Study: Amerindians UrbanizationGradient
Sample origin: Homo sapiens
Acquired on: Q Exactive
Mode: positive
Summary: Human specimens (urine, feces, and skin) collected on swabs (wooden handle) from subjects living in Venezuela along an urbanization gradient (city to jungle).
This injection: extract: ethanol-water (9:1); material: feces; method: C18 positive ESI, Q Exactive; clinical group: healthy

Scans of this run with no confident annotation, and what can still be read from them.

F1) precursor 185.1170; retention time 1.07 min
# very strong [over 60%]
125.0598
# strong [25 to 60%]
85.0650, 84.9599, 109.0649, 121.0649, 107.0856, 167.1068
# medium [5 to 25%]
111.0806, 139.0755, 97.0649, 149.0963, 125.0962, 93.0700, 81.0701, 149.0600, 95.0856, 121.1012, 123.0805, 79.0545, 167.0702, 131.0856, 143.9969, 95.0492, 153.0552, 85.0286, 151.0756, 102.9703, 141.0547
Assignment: Ion C10H17O3+, likely [M+H]+ of C10H16O3; structure open.
Peak formulas, by exact mass: 167.1068 C10H15O2+ | 151.0756 C9H11O2+ | 149.0963 C10H13O+ | 141.0547 C7H9O3+ | 139.0755 C8H11O2+ | 131.0856 C10H11+ | 125.0598 C7H9O2+ | 121.0649 C8H9O+ | 111.0806 C7H11O+ | 109.0649 C7H9O+ | 107.0856 C8H11+ | 97.0649 C6H9O+ | 95.0856 C7H11+ | 95.0492 C6H7O+ | 93.0700 C7H9+ | 85.0650 C5H9O+ | 85.0286 C4H5O2+ | 81.0701 C6H9+ | 79.0545 C6H7+

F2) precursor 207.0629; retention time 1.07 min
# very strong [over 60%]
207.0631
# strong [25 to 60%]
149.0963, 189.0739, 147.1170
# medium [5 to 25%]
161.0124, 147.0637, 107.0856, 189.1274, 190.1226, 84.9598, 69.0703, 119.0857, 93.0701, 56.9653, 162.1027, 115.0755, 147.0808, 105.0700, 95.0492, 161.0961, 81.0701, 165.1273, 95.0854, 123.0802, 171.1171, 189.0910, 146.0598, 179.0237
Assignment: Low-mass fragments fit 107.0856 C8H11+, 105.0700 C8H9+, 95.0854 C7H11+, 93.0701 C7H9+, 81.0701 C6H9+, 69.0703 C5H9+.

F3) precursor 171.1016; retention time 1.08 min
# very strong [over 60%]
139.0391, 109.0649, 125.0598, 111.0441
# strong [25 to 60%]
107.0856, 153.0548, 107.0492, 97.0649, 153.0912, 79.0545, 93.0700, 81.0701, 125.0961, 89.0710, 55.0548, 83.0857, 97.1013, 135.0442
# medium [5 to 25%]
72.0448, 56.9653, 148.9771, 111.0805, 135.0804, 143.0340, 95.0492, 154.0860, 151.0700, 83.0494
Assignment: Ion C9H15O3+, likely [M+H]+ of C9H14O3; structure open.
Peak formulas, by exact mass: 153.0912 C9H13O2+ | 135.0804 C9H11O+ | 125.0598 C7H9O2+ | 111.0805 C7H11O+ | 111.0441 C6H7O2+ | 109.0649 C7H9O+ | 107.0856 C8H11+ | 107.0492 C7H7O+ | 97.1013 C7H13+ | 97.0649 C6H9O+ | 95.0492 C6H7O+ | 93.0700 C7H9+ | 83.0857 C6H11+ | 83.0494 C5H7O+ | 81.0701 C6H9+ | 79.0545 C6H7+ | 55.0548 C4H7+

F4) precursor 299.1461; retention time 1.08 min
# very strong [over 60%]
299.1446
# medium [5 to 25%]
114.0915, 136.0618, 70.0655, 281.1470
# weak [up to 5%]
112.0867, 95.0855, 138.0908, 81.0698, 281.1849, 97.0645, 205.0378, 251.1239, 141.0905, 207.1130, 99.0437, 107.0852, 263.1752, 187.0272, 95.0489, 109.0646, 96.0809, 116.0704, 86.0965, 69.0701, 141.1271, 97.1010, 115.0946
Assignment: Ion formula probably C11H19N6O4+. A better scan would help confirm this.
Peak formulas, by exact mass: 299.1446 C11H19N6O4+ precursor | 251.1239 C10H15N6O2+ | 138.0908 C8H12NO+ | 136.0618 C5H6N5+ | 116.0704 C5H10NO2+ | 114.0915 C6H12NO+ | 112.0867 C5H10N3+ | 109.0646 C7H9O+ | 99.0437 C5H7O2+ | 97.1010 C7H13+ | 97.0645 C6H9O+ | 96.0809 C6H10N+ | 95.0855 C7H11+ | 95.0489 C6H7O+ | 86.0965 C5H12N+ | 81.0698 C6H9+ | 70.0655 C4H8N+ | 69.0701 C5H9+

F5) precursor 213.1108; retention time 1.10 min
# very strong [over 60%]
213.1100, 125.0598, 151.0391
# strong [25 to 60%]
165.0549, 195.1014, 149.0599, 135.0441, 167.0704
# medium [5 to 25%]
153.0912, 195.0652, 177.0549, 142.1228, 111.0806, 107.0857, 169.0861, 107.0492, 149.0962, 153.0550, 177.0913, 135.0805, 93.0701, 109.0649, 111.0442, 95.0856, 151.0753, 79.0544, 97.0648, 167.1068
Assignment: Precursor loses H2O to 195.1014. Low-mass fragments fit 153.0550 C8H9O3+, 111.0442 C6H7O2+, 107.0857 C8H11+, 95.0856 C7H11+, 93.0701 C7H9+, 79.0544 C6H7+.

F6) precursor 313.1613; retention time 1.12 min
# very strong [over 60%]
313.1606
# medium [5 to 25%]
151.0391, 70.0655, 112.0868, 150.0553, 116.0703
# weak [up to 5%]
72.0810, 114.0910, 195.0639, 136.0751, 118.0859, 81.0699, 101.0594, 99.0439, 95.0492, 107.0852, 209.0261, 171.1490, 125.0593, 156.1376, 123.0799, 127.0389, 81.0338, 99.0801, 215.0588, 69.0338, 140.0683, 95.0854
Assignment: Low-mass fragments fit 118.0859 C5H12NO2+, 116.0703 C5H10NO2+, 112.0868 C5H10N3+, 107.0852 C8H11+, 95.0854 C7H11+, 81.0699 C6H9+, 81.0338 C5H5O+, 72.0810 C4H10N+, 70.0655 C4H8N+, 69.0338 C4H5O+.

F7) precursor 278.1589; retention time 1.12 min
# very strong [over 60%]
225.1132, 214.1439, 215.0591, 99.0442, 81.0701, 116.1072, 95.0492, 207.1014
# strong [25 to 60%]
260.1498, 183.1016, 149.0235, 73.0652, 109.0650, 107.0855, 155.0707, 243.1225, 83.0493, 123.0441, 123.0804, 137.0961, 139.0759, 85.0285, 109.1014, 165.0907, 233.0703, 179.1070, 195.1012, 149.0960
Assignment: Ion formula probably C12H24NO6+. A better scan would help confirm this.
Peak formulas, by exact mass: 260.1498 C12H22NO5+ | 243.1225 C12H19O5+ | 225.1132 C12H17O4+ | 214.1439 C11H20NO3+ | 207.1014 C12H15O3+ | 195.1012 C11H15O3+ | 183.1016 C10H15O3+ | 179.1070 C11H15O2+ | 165.0907 C10H13O2+ | 149.0960 C10H13O+ | 149.0235 C8H5O3+ | 139.0759 C8H11O2+ | 137.0961 C9H13O+ | 123.0441 C7H7O2+ | 116.1072 C6H14NO+ | 109.1014 C8H13+ | 109.0650 C7H9O+ | 107.0855 C8H11+ | 99.0442 C5H7O2+ | 95.0492 C6H7O+ | 85.0285 C4H5O2+ | 83.0493 C5H7O+ | 81.0701 C6H9+ | 73.0652 C4H9O+

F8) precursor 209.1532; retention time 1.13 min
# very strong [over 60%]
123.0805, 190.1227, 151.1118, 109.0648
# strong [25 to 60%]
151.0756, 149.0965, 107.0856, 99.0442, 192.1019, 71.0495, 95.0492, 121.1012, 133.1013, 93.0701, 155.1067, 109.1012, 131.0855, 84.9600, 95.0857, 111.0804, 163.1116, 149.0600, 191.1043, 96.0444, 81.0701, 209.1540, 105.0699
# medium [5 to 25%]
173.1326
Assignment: Ion C13H21O2+, likely [M+H]+ of C13H20O2; structure open.
Peak formulas, by exact mass: 209.1540 C13H21O2+ precursor | 173.1326 C13H17+ | 163.1116 C11H15O+ | 155.1067 C9H15O2+ | 151.1118 C10H15O+ | 151.0756 C9H11O2+ | 149.0965 C10H13O+ | 131.0855 C10H11+ | 111.0804 C7H11O+ | 109.1012 C8H13+ | 109.0648 C7H9O+ | 107.0856 C8H11+ | 105.0699 C8H9+ | 99.0442 C5H7O2+ | 95.0857 C7H11+ | 95.0492 C6H7O+ | 93.0701 C7H9+ | 81.0701 C6H9+ | 71.0495 C4H7O+
